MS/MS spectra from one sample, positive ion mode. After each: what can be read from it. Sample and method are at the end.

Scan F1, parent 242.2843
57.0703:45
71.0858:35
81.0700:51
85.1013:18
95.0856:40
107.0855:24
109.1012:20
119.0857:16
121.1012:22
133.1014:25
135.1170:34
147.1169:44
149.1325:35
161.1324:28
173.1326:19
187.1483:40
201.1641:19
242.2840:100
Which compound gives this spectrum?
Peaks explained: 85.1013 C6H13+, 71.0858 C5H11+, 57.0703 C4H9+. Ion formula C16H36N+; adduct and structure open. tR 5.0 min.

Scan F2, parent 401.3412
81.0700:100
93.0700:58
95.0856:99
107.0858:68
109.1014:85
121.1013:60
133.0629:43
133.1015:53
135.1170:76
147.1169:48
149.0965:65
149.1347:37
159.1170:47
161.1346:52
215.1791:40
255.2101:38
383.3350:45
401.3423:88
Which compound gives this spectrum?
C27H45O2+; most likely C27H44O2 as [M+H]+. No structure assigned. tR 5.0 min.
Chance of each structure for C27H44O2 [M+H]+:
  Calcidiol, C=C1CCC(O)CC1=CC=C1CCCC2(C)C1CCC2C(C)CCCC(C)(C)O 0.16
  cholesta-5,24Z-dien-3beta,27-diol, CC(=CCCC(C)C1CCC2C3CC=C4CC(O)CCC4(C)C3CCC12C)CO 0.05
  C=CCOC(=O)CCC(C)C1CCC2C3CCC4CCCCC4(C)C3CCC12C 0.05
  CC(CCCC(C=O)C=O)C1CCC2C3CCC4CCCCC4(C)C3CCC12C 0.04
  CC(C)CCC(=O)C(C)C1CCC2C3CC=C4CCCC(O)C4(C)C3CCC12C 0.04
  something else 0.66

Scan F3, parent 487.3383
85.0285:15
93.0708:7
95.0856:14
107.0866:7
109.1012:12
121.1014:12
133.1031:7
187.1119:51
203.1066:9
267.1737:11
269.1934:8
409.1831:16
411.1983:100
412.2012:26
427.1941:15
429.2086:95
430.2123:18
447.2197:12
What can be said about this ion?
Tentative composition C30H47O5+. Some main peaks are unassigned, so the spectrum may be mixed. tR 5.0 min.

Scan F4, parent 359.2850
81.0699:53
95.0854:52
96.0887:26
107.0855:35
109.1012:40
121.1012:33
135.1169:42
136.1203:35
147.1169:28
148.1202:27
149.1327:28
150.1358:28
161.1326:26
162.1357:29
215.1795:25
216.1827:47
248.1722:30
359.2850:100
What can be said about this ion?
Low-mass fragments fit 135.1169 C10H15+, 95.0854 C7H11+, 81.0699 C6H9+. No confident formula. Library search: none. tR 5.0 min.

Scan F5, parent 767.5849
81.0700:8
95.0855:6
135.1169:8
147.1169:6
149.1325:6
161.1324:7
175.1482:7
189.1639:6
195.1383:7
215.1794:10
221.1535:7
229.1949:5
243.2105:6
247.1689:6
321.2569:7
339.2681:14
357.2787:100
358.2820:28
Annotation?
Tentatively CC(CCC(=O)OC1CCC2(C)C(CCC3C2CC(O)C2(C)C(C(C)CCC(=O)O)CCC32)C1)C1CCC2C3CCC4CC(O)CCC4(C)C3CC(O)C12C or a related isomer (C48H78O7, [M+H]+). Class: Steroids and steroid derivatives. tR 5.0 min.

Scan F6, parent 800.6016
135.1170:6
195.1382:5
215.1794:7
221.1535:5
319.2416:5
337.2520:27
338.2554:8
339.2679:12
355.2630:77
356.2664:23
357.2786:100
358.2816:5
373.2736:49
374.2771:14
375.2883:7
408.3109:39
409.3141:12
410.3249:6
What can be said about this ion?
Tentative composition C48H82NO8+. This ion alone may not settle the call. tR 5.0 min.

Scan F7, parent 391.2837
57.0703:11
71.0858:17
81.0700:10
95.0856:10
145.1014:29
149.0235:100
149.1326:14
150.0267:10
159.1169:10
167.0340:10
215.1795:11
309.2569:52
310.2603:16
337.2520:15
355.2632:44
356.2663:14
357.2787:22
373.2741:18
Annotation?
Mass differences fit H2O to 373.2741, 2 H2O to 355.2632, 3 H2O to 337.2520. Peaks explained: 309.2569 C23H33+, 149.0235 C8H5O3+. Likely 12-Ketolithocholic acid, CC(CCC(=O)O)C1CCC2C3CCC4CC(O)CCC4(C)C3CC(=O)C12C or a close isomer (C24H38O4, [M+H]+). Class: Steroids and steroid derivatives. tR 5.0 min.
Chance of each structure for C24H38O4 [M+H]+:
  12-Ketolithocholic acid, CC(CCC(=O)O)C1CCC2C3CCC4CC(O)CCC4(C)C3CC(=O)C12C 0.28
  3beta-Hydroxy-11-oxo-5beta-cholan-24-oic Acid, CC(CCC(=O)O)C1CCC2C3CCC4CC(O)CCC4(C)C3C(=O)CC12C 0.12
  3alpha,7beta-Dihydroxy-5beta-chol-22-en-24-oic Acid, CC(C=CC(=O)O)C1CCC2C3C(O)CC4CC(O)CCC4(C)C3CCC12C 0.06
  7beta-Hydroxy-12-oxo-5beta-cholan-24-oic Acid, CC(CCC(=O)O)C1CCC2C3C(O)CC4CCCCC4(C)C3CC(=O)C12C 0.05
  something else 0.49

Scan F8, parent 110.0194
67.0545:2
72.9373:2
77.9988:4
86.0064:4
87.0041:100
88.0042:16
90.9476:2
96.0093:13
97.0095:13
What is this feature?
Probably not a sample metabolite as such: magnesium adduct ion, MgC2H4N3O+. This scan alone may not settle the call. tR 5.0 min.

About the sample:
Organism: Mus musculus
Instrument: Q-Exactive
Preparation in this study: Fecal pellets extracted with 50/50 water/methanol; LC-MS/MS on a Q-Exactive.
Run details: cage: 4; setting: On counter; latitude and longitude as deposited: 32.84 N, 117.26 W; genotype: LDLR knockout; dose: 8 weeks; extract: 50/50 water/methanol; material: feces; medium: high-fat diet; treatment: room air control; time: collection 13
Project: Mouse Fecal Metabolites
Tags: Mouse, Fecal, Feces
